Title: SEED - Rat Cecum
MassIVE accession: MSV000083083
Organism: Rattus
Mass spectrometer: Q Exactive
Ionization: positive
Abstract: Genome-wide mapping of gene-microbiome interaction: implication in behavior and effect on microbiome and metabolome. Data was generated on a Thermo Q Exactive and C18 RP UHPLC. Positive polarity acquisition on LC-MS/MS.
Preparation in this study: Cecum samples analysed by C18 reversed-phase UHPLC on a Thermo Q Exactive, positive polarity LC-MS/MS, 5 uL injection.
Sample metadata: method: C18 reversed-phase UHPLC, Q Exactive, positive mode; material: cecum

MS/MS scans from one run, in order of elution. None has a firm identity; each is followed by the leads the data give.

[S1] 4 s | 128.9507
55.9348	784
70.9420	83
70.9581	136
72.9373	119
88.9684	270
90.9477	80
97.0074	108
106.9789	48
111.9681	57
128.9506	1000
Likely inorganic or metal-containing ion. (p = 0.80)

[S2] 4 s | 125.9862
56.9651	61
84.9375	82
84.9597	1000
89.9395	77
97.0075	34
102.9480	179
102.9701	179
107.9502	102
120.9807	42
Likely inorganic or metal-containing ion. (p = 0.80)

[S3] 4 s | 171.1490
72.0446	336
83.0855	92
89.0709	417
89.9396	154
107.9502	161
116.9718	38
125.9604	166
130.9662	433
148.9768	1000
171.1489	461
Ion formula probably C9H19N2O+. Some main peaks are unassigned, so the spectrum may be mixed.

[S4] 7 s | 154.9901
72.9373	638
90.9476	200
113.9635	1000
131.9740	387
Likely inorganic or metal-containing ion. (p = 0.80)

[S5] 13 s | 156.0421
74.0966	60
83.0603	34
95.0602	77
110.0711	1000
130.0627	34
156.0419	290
Likely inorganic or metal-containing ion. A better scan would help confirm this. (p = 0.78)

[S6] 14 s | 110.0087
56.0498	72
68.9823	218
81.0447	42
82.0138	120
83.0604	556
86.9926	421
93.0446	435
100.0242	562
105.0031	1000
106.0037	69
Reads as magnesium adduct ion (MgC3H4NO2+). (p = 0.80)

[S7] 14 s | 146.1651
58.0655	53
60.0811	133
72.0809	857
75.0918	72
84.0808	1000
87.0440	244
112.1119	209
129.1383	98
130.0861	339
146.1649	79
Likely spermidine, NCCCCNCCCN (C7H19N3, [M+H]+). Some main peaks are unassigned, so the spectrum may be mixed.

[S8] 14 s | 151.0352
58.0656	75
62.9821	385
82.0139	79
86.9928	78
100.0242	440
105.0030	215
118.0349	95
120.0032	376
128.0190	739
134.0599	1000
Reads as magnesium adduct ion (MgC5H7N2O2+). (p = 0.65)

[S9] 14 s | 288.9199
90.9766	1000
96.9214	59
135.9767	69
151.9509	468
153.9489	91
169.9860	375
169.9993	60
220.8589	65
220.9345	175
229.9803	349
Likely inorganic or metal-containing ion. (p = 0.80)

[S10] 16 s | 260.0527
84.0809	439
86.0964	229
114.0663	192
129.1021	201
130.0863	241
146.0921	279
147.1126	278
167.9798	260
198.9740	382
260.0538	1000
Ion formula probably C11H11NNaO5+. Another ion of the same compound would help confirm this.

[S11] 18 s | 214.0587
70.0656	238 = C4H8N+
72.0812	121 = C4H10N+
82.0652	1000 = C5H8N+
95.0607	115 = C5H7N2+
123.0919	342
140.0344	296
150.0917	199
168.0656	315
168.1013	561
196.1091	376
Ion formula probably C6H13KN3O3+. (p = 0.79).
Candidates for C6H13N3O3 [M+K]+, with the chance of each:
- Citrulline, NC(=O)NCCCC(N)C(=O)O: 18%
- none of these: 82%

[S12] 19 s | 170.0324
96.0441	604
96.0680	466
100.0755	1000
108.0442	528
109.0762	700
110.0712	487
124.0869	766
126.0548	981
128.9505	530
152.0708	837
Likely inorganic or metal-containing ion. A better scan would help confirm this. (p = 0.78)

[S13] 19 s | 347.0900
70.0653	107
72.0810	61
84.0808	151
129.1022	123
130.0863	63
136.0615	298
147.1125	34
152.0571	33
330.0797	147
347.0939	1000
By mass alone: 147.1125 C6H15N2O2+, 136.0615 C5H6N5+, 130.0863 C6H12NO2+, 129.1022 C6H13N2O+, 84.0808 C5H10N+, 72.0810 C4H10N+, 70.0653 C4H8N+. Possible markers: 136.0615 (protonated adenine), 84.0808 (lysine or pipecolate immonium), 70.0653 (proline immonium).

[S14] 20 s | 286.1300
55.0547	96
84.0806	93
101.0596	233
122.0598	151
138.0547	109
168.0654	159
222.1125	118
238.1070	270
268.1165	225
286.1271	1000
By mass alone: 168.0654 C8H10NO3+, 138.0547 C7H8NO2+, 122.0598 C7H8NO+, 101.0596 C5H9O2+, 84.0806 C5H10N+, 55.0547 C4H7+. Possible markers: 84.0806 (lysine or pipecolate immonium).

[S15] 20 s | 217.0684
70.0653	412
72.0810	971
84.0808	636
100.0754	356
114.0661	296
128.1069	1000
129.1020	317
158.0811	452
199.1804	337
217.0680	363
By mass alone: 114.0661 C4H8N3O+, 70.0653 C4H8N+. Possible markers: 70.0653 (proline immonium).

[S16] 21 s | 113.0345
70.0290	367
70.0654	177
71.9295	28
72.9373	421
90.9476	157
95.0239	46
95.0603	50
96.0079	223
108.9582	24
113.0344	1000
Likely Uracil, O=c1cc[nH]c(=O)[nH]1 (C4H4N2O2, [M+H]+).

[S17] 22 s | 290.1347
70.0654	55 = C4H8N+
84.0809	82 = C5H10N+
130.0861	44 = C6H12NO2+
146.0922	176 = C5H12N3O2+
159.0276	829 = C4H5N3O4+•
174.0387	57 = C6H8NO5+
200.1041	94
230.1129	42 = C9H16N3O4+
272.1242	94 = C11H18N3O5+
290.1341	1000 = precursor
Ion formula probably C11H20N3O6+. A better scan would help confirm this. (p = 0.83)

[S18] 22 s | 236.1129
55.0547	266 = C4H7+
70.0653	304 = C4H8N+
84.0444	239 = C4H6NO+
84.0809	713 = C5H10N+
101.0596	264 = C5H9O2+
122.0241	282 = C6H4NO2+
122.0603	357 = C7H8NO+
126.0547	1000 = C6H8NO2+
144.0658	289 = C6H10NO3+
218.1383	287
[M+H]+ of C9H17NO6; a weak lead is Methyl 2-acetamido-2-deoxy-glucopyranoside, COC1OC(CO)C(O)C(O)C1NC(C)=O or something close to it. (p = 0.61).
Candidates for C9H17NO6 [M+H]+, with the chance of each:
- Methyl 2-acetamido-2-deoxy-glucopyranoside, COC1OC(CO)C(O)C(O)C1NC(C)=O: 14%
- COC1C(O)C(CO)OC(O)C1NC(C)=O: 6%
- COC1OC(CO)C(NC(C)=O)C(O)C1O: 5%
- COC(C(C=O)NC(C)=O)C(O)C(O)CO: 4%
- none of these: 71%

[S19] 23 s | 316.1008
70.0655	415 = C4H8N+
84.0808	269 = C5H10N+
114.0664	133
121.0281	275 = C7H5O2+
151.0390	235 = C8H7O3+
167.0340	138 = C8H7O4+
179.0341	183 = C9H7O4+
226.0688	311 = C8H13NNaO5+
244.0795	196 = C8H15NNaO6+
316.1010	1000 = precursor
Likely N-Acetylmuramic Acid, CC(=O)NC1C(O)OC(CO)C(O)C1OC(C)C(=O)O or a close isomer (C11H19NO8, [M+Na]+). (p = 0.77).
Candidates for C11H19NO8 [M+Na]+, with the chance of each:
- N-Acetylmuramic Acid, CC(=O)NC1C(O)OC(CO)C(O)C1OC(C)C(=O)O: 51%
- CC(=O)NC1C(O)OC(CO)C(O)C1OC(=O)C(C)O: 3%
- none of these: 46%

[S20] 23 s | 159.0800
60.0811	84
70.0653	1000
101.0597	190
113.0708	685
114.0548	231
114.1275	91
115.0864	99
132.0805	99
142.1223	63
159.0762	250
Not annotated.

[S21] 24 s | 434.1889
70.0654	93 = C4H8N+
72.0809	179 = C4H10N+
84.0808	95 = C5H10N+
127.0866	149 = C6H11N2O+
169.0969	383 = C8H13N2O2+
201.0690	207
235.0568	49
323.1565	103 = C12H27N4O2S2+
392.1755	47
434.1892	1000 = precursor
Ion formula probably C17H32N5O4S2+. (p = 0.64)

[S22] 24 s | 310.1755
70.0653	922 = C4H8N+
84.0809	77 = C5H10N+
98.0599	184 = C5H8NO+
116.0706	272 = C5H10NO2+
126.0548	272 = C6H8NO2+
167.1180	60 = C9H15N2O+
195.1131	160 = C10H15N2O2+
213.1232	1000 = C10H17N2O3+
310.1758	367 = precursor
Likely Pro-Pro-Pro, O=C(O)C1CCCN1C(=O)C1CCCN1C(=O)C1CCCN1 or a close isomer (C15H23N3O4, [M+H]+). (p = 0.79).
Candidates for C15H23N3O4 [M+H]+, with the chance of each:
- Pro-Pro-Pro, O=C(O)C1CCCN1C(=O)C1CCCN1C(=O)C1CCCN1: 79%
- none of these: 21%

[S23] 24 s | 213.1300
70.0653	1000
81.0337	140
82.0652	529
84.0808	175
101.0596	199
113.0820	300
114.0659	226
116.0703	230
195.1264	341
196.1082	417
By mass alone: 116.0703 C5H10NO2+, 81.0337 C5H5O+.

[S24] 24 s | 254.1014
55.0547	126 = C4H7+
101.0598	131 = C5H9O2+
118.0650	123 = C8H8N+
154.0495	144 = C7H8NO3+
161.0713	117
178.0864	299 = C10H12NO2+
207.0761	132
208.0604	299 = C10H10NO4+
237.0858	117
254.1027	1000 = precursor
Ion formula probably C12H16NO5+. A better scan would help confirm this. (p = 0.73)

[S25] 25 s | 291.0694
84.0810	89 = C5H10N+
146.0928	70
159.0276	1000 = C5H4N4NaO+
291.0693	52 = precursor
Likely Inosine, O=c1nc[nH]c2c1ncn2C1OC(CO)C(O)C1O (C10H12N4O5, [M+Na]+). (p = 0.79).
Candidates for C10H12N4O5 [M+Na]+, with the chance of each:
- Inosine, O=c1nc[nH]c2c1ncn2C1OC(CO)C(O)C1O: 79%
- none of these: 21%

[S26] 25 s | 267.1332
84.0808	267 = C5H10N+
96.0442	58 = C5H6NO+
101.0597	135 = C5H9O2+
130.0859	107 = C6H12NO2+
136.0619	437
150.0549	59 = C8H8NO2+
167.0815	156 = C8H11N2O2+
223.1435	47 = C12H19N2O2+
249.1234	53 = C13H17N2O3+
267.1331	1000 = precursor
The ion is C13H19N2O4+. Another ion of the same compound would help confirm this. (p = 0.96)

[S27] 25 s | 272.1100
70.0654	127 = C4H8N+
84.0808	99 = C5H10N+
114.0660	116
116.0702	36
150.0549	41 = C8H8NO2+
152.0705	139 = C8H10NO2+
153.0739	54
166.0858	36 = C9H12NO2+
176.0944	48
272.1089	1000 = precursor
Ion formula probably C10H19NNaO6+. Another ion of the same compound would help confirm this. (p = 0.81)

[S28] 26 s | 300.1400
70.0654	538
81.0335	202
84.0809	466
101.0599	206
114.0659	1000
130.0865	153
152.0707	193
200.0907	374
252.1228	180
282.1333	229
By mass alone: 101.0599 C5H9O2+, 84.0809 C5H10N+, 81.0335 C5H5O+, 70.0654 C4H8N+. Possible markers: 84.0809 (lysine or pipecolate immonium), 70.0654 (proline immonium).

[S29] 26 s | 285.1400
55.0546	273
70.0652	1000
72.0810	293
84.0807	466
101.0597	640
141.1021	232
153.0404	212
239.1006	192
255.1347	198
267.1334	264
By mass alone: 141.1021 C7H13N2O+, 84.0807 C5H10N+, 72.0810 C4H10N+, 70.0652 C4H8N+, 55.0546 C4H7+. Possible markers: 84.0807 (lysine or pipecolate immonium), 70.0652 (proline immonium).

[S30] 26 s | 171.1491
72.0446	706 = C3H6NO+
72.0810	768 = C4H10N+
84.0443	112 = C4H6NO+
84.0809	101 = C5H10N+
86.0965	307 = C5H12N+
89.0709	978 = C3H9N2O+
100.0756	287 = C5H10NO+
130.9663	268
148.9770	533
171.1491	1000 = precursor
Ion C9H19N2O+, likely [M+H]+ of C9H18N2O; structure open. A better scan would help confirm this. (p = 0.80)

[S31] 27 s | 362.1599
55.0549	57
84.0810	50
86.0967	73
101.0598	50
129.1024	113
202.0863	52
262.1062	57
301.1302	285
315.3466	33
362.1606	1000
By mass alone: 129.1024 C6H13N2O+, 101.0598 C5H9O2+, 86.0967 C5H12N+, 84.0810 C5H10N+, 55.0549 C4H7+. Possible markers: 86.0967 (leucine or isoleucine immonium), 84.0810 (lysine or pipecolate immonium).

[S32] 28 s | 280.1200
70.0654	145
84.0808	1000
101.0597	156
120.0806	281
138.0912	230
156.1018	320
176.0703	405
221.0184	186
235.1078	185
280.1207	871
Formula candidates: C11H22NO5S+ 0.52. If right, neutral C11H21NO5S, [M+H]+. If C11H22NO5S+: peaks explained: 176.0703 C10H10NO2+, 156.1018 C8H14NO2+, 138.0912 C8H12NO+, 120.0806 C8H10N+, 101.0597 C5H9O2+, 84.0808 C5H10N+, 70.0654 C4H8N+.

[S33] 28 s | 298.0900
84.0805	142 = C5H10N+
110.0710	77
110.1214	71
113.0205	75 = C3H6NaO3+
136.0614	83
163.0862	85
208.0578	110 = C8H11NNaO4+
226.0692	362 = C8H13NNaO5+
280.1193	75
298.0893	1000 = precursor
Ion C11H17NNaO7+, likely [M+Na]+ of C11H17NO7; structure open. (p = 0.78).
Candidates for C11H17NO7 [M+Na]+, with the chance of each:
- CC(O)=NC1C2OCC(O2)C(O)C1OC(C)C(=O)O: 37%
- CC(=O)NC1C2COC(O2)C(O)C1OC(C)C(=O)O: 9%
- C=CC(=O)N(C(C)=O)C1C(O)OC(CO)C(O)C1O: 6%
- none of these: 48%

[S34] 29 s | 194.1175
58.0656	182 = C3H8N+
107.0491	22
135.0438	651 = C8H7O2+
166.0725	87
170.9139	48
188.9243	78
194.1174	1000 = precursor
Tentatively (4-carboxyphenyl)methyl-trimethylazanium, C[N+](C)(C)Cc1ccc(C(=O)O)cc1 (C11H16NO2, [M]+). (p = 0.55).
Candidates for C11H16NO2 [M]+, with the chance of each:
- (4-carboxyphenyl)methyl-trimethylazanium, C[N+](C)(C)Cc1ccc(C(=O)O)cc1: 55%
- (3-carboxyphenyl)methyl-trimethylazanium, C[N+](C)(C)Cc1cccc(C(=O)O)c1: 6%
- none of these: 39%
